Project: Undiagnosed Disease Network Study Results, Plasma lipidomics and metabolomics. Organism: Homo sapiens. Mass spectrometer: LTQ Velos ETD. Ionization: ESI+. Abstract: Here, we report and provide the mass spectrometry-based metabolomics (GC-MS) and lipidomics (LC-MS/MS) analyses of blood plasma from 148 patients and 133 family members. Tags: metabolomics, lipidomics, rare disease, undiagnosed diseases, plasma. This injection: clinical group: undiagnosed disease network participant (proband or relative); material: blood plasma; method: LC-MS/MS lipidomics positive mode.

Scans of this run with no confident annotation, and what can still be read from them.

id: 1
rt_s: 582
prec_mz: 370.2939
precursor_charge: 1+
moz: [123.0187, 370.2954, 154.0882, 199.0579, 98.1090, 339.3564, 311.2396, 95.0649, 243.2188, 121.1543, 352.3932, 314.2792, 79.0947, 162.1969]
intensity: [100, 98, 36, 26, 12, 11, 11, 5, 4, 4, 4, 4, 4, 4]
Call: Tentative composition C21H40NO4+. This scan alone may not settle the call. Much of the strong signal is not assigned to this ion.

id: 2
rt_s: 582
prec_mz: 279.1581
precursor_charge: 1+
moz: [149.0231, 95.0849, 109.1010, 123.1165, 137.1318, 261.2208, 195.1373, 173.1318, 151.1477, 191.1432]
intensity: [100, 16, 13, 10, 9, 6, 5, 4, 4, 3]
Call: C16H23O4+; most likely C16H22O4 as [M+H]+. No structure assigned. Likely class: Benzene and substituted derivatives.
Assigned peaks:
- 95.0849 C7H11+
- 109.1010 C8H13+
- 123.1165 C9H15+
- 137.1318 C10H17+
- 149.0231 C8H5O3+
- 195.1373 C12H19O2+
Candidates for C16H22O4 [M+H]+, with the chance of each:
- Dibutyl phthalate, CCCCOC(=O)c1ccccc1C(=O)OCCCC, p=30%
- Diisobutyl phthalate, CC(C)COC(=O)c1ccccc1C(=O)OCC(C)C, p=7%
- MEHP, CCCCC(CC)COC(=O)c1ccccc1C(=O)O, p=5%
- something else, p=58%

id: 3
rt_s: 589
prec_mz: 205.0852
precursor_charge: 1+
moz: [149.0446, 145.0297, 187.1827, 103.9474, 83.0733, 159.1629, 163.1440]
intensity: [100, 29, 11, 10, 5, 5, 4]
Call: Tentative composition C12H13O3+. This scan alone may not settle the call. Much of the strong signal is not assigned to this ion.

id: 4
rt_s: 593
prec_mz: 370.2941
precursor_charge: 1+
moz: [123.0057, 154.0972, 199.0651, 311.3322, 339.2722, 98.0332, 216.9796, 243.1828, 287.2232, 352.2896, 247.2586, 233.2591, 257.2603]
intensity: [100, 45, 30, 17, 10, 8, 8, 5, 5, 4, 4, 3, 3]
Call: Tentative composition C21H40NO4+. Much of the strong signal is not assigned to this ion.

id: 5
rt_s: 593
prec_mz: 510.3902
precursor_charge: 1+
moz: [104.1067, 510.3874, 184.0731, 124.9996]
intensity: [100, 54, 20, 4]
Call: Probably LPC O-18:0, C26H56NO6P, as [M+H]+.
Assigned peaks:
- 104.1067 C5H14NO+
- 184.0731 C5H15NO4P+
- 510.3874 precursor

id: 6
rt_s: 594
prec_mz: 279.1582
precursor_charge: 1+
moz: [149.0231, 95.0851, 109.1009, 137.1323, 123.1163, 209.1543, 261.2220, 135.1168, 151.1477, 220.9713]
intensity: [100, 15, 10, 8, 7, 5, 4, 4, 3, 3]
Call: C16H23O4+; most likely C16H22O4 as [M+H]+. No structure assigned. Likely class: Benzene and substituted derivatives.
Assigned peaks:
- 95.0851 C7H11+
- 109.1009 C8H13+
- 123.1163 C9H15+
- 135.1168 C10H15+
- 137.1323 C10H17+
- 149.0231 C8H5O3+
- 209.1543 C13H21O2+
Candidates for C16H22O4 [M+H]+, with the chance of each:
- Dibutyl phthalate, CCCCOC(=O)c1ccccc1C(=O)OCCCC, p=30%
- Diisobutyl phthalate, CC(C)COC(=O)c1ccccc1C(=O)OCC(C)C, p=7%
- MEHP, CCCCC(CC)COC(=O)c1ccccc1C(=O)O, p=5%
- something else, p=58%

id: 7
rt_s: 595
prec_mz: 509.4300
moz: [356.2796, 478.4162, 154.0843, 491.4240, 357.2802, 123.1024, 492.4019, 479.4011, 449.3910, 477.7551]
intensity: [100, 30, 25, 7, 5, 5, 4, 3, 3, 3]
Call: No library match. Tentative formulas, best first: C30H57N2O4+ (28% of fragment height).

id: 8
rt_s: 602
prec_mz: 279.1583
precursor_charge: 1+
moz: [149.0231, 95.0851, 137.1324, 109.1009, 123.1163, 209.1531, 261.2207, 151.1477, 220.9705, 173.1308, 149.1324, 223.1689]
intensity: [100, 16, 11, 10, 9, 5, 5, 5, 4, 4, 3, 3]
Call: C16H23O4+; most likely C16H22O4 as [M+H]+. No structure assigned.
Assigned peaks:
- 95.0851 C7H11+
- 109.1009 C8H13+
- 123.1163 C9H15+
- 137.1324 C10H17+
- 149.0231 C8H5O3+
- 151.1477 C11H19+
- 209.1531 C13H21O2+
Candidates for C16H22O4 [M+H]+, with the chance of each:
- Dibutyl phthalate, CCCCOC(=O)c1ccccc1C(=O)OCCCC, p=30%
- Diisobutyl phthalate, CC(C)COC(=O)c1ccccc1C(=O)OCC(C)C, p=7%
- MEHP, CCCCC(CC)COC(=O)c1ccccc1C(=O)O, p=5%
- something else, p=58%

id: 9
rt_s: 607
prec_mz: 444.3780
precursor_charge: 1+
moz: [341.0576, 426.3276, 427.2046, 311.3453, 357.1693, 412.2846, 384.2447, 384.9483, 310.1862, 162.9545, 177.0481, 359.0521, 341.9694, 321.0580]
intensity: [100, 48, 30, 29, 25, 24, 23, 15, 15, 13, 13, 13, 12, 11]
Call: Reads as siloxane background ion. This scan alone may not settle the call.

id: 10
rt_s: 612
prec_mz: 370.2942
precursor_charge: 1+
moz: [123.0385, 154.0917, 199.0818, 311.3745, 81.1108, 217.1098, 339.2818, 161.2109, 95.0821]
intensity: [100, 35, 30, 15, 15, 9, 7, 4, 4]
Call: Tentative composition C21H40NO4+. This scan alone may not settle the call. Much of the strong signal is not assigned to this ion.

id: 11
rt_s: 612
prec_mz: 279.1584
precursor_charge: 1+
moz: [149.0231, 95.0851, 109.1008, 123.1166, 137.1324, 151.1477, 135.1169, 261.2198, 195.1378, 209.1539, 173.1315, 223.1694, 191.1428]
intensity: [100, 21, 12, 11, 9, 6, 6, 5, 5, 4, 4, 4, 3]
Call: C16H23O4+; most likely C16H22O4 as [M+H]+. No structure assigned. Likely class: Benzene and substituted derivatives.
Assigned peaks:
- 95.0851 C7H11+
- 109.1008 C8H13+
- 123.1166 C9H15+
- 135.1169 C10H15+
- 137.1324 C10H17+
- 149.0231 C8H5O3+
- 151.1477 C11H19+
- 173.1315 C13H17+
- 195.1378 C12H19O2+
- 209.1539 C13H21O2+
Candidates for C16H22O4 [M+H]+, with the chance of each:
- Dibutyl phthalate, CCCCOC(=O)c1ccccc1C(=O)OCCCC, p=30%
- Diisobutyl phthalate, CC(C)COC(=O)c1ccccc1C(=O)OCC(C)C, p=7%
- MEHP, CCCCC(CC)COC(=O)c1ccccc1C(=O)O, p=5%
- something else, p=58%

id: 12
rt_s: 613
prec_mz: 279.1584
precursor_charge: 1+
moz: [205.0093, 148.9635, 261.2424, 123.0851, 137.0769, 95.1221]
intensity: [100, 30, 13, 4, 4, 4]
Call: The ion is C16H23O4+. This scan alone may not settle the call. Much of the strong signal is not assigned to this ion.

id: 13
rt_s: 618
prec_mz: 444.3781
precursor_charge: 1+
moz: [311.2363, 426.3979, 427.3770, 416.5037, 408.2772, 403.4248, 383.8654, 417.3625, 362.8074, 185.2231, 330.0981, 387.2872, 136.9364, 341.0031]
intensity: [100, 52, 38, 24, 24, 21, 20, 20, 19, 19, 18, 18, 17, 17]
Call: Reads as siloxane background ion. This scan alone may not settle the call.

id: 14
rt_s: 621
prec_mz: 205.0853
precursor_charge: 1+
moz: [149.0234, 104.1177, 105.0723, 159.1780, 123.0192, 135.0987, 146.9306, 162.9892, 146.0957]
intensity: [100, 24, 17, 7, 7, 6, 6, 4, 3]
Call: The ion is C12H13O3+. This scan alone may not settle the call.
Assigned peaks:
- 149.0234 C8H5O3+

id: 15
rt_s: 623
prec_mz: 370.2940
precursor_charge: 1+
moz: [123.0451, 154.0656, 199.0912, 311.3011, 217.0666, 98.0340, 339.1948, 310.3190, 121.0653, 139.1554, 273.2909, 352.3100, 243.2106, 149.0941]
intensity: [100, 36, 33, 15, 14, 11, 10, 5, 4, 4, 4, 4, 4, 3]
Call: Tentative composition C21H40NO4+.

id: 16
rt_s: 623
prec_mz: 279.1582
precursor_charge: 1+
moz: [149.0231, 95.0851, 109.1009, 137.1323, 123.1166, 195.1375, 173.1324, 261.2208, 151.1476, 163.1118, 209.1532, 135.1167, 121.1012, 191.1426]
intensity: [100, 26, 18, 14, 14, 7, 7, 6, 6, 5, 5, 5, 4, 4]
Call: C16H23O4+; most likely C16H22O4 as [M+H]+. No structure assigned. Likely class: Benzene and substituted derivatives.
Assigned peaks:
- 95.0851 C7H11+
- 109.1009 C8H13+
- 123.1166 C9H15+
- 135.1167 C10H15+
- 137.1323 C10H17+
- 149.0231 C8H5O3+
- 151.1476 C11H19+
- 163.1118 C11H15O+
- 173.1324 C13H17+
- 195.1375 C12H19O2+
- 209.1532 C13H21O2+
Candidates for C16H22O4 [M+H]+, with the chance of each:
- Dibutyl phthalate, CCCCOC(=O)c1ccccc1C(=O)OCCCC, p=30%
- Diisobutyl phthalate, CC(C)COC(=O)c1ccccc1C(=O)OCC(C)C, p=10%
- MEHP, CCCCC(CC)COC(=O)c1ccccc1C(=O)O, p=4%
- something else, p=56%

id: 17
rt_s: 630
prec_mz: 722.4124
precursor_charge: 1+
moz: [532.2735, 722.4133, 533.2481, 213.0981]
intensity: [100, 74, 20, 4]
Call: Tentative composition C42H57N3NaO6+. This scan alone may not settle the call.

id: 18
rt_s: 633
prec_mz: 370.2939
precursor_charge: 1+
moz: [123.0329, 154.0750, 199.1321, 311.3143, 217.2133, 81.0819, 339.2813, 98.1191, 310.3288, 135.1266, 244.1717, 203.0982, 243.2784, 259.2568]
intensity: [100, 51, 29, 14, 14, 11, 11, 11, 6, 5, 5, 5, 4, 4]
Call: Tentative composition C21H40NO4+.

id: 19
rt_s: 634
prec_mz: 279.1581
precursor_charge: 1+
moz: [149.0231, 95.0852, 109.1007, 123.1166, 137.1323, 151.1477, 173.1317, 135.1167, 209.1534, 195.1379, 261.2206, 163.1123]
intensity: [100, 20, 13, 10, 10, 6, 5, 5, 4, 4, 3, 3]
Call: C16H23O4+; most likely C16H22O4 as [M+H]+. No structure assigned. Likely class: Benzene and substituted derivatives.
Assigned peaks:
- 95.0852 C7H11+
- 109.1007 C8H13+
- 123.1166 C9H15+
- 135.1167 C10H15+
- 137.1323 C10H17+
- 149.0231 C8H5O3+
- 151.1477 C11H19+
- 173.1317 C13H17+
- 209.1534 C13H21O2+
Candidates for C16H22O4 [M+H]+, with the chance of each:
- Dibutyl phthalate, CCCCOC(=O)c1ccccc1C(=O)OCCCC, p=30%
- Diisobutyl phthalate, CC(C)COC(=O)c1ccccc1C(=O)OCC(C)C, p=7%
- MEHP, CCCCC(CC)COC(=O)c1ccccc1C(=O)O, p=5%
- something else, p=58%

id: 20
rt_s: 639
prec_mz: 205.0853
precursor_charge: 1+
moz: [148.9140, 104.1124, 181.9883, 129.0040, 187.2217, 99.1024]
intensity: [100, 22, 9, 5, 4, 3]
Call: Tentative composition C12H13O3+. This scan alone may not settle the call. Much of the strong signal is not assigned to this ion.

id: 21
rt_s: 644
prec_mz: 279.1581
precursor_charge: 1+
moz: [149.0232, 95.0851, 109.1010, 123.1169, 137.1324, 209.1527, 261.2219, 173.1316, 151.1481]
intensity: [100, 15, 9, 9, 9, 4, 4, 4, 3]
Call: C16H23O4+; most likely C16H22O4 as [M+H]+. No structure assigned. Likely class: Benzene and substituted derivatives.
Assigned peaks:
- 95.0851 C7H11+
- 109.1010 C8H13+
- 123.1169 C9H15+
- 137.1324 C10H17+
- 149.0232 C8H5O3+
- 173.1316 C13H17+
- 209.1527 C13H21O2+
Candidates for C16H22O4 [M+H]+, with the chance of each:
- Dibutyl phthalate, CCCCOC(=O)c1ccccc1C(=O)OCCCC, p=30%
- Diisobutyl phthalate, CC(C)COC(=O)c1ccccc1C(=O)OCC(C)C, p=7%
- MEHP, CCCCC(CC)COC(=O)c1ccccc1C(=O)O, p=5%
- something else, p=58%

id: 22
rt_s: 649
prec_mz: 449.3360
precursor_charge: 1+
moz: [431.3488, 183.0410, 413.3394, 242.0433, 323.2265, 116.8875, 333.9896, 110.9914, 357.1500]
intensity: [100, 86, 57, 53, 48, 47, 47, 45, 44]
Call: Tentative composition C26H45N2O4+. This scan alone may not settle the call.

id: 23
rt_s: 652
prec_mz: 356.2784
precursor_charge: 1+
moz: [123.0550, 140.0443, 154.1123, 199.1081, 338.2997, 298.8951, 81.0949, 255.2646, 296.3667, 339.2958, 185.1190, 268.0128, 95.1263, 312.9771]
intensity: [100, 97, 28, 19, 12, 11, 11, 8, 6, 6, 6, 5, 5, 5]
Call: Tentative composition C20H38NO4+. This scan alone may not settle the call. Much of the strong signal is not assigned to this ion.

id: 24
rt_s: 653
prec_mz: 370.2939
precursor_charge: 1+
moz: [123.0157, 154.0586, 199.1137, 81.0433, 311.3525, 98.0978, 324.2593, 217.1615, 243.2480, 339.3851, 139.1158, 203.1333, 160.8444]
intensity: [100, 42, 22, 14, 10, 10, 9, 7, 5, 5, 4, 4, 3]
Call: Tentative composition C21H40NO4+. This scan alone may not settle the call.

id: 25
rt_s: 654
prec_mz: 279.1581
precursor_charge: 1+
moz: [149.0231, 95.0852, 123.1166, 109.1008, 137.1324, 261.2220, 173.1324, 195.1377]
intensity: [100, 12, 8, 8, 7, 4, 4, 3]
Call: [M+H]+ of C16H22O4; a weak lead is Dibutyl phthalate, CCCCOC(=O)c1ccccc1C(=O)OCCCC or something close to it. Likely class: Benzene and substituted derivatives.
Assigned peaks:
- 95.0852 C7H11+
- 109.1008 C8H13+
- 123.1166 C9H15+
- 137.1324 C10H17+
- 149.0231 C8H5O3+
Candidates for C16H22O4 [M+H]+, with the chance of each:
- Dibutyl phthalate, CCCCOC(=O)c1ccccc1C(=O)OCCCC, p=50%
- Diisobutyl phthalate, CC(C)COC(=O)c1ccccc1C(=O)OCC(C)C, p=7%
- MEHP, CCCCC(CC)COC(=O)c1ccccc1C(=O)O, p=5%
- something else, p=38%

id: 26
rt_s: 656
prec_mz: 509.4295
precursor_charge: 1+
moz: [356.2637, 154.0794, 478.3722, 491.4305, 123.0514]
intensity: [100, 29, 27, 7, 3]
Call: Tentative composition C30H57N2O4+. This scan alone may not settle the call.

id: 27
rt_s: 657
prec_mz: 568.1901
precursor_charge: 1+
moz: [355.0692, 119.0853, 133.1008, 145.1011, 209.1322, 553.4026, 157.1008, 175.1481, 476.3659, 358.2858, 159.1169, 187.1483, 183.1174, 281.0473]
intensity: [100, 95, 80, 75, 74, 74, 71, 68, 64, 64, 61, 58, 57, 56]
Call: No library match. No confident formula. Small ions: 159.1169 C12H15+, 157.1008 C12H13+, 145.1011 C11H13+, 133.1008 C10H13+, 119.0853 C9H11+.

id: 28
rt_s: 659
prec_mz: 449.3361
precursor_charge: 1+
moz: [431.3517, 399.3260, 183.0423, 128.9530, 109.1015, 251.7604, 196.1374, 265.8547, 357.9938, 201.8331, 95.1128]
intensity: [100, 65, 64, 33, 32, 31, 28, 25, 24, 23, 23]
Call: Tentative composition C26H45N2O4+. This scan alone may not settle the call.

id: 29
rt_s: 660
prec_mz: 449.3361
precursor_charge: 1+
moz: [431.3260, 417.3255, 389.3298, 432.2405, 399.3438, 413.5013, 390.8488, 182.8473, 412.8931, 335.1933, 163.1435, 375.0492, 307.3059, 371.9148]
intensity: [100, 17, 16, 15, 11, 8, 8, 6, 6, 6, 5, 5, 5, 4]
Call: Tentative composition C26H45N2O4+.
Assigned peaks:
- 163.1435 C7H19N2O2+
- 389.3298 C25H43NO2+•
- 431.3260 C26H43N2O3+
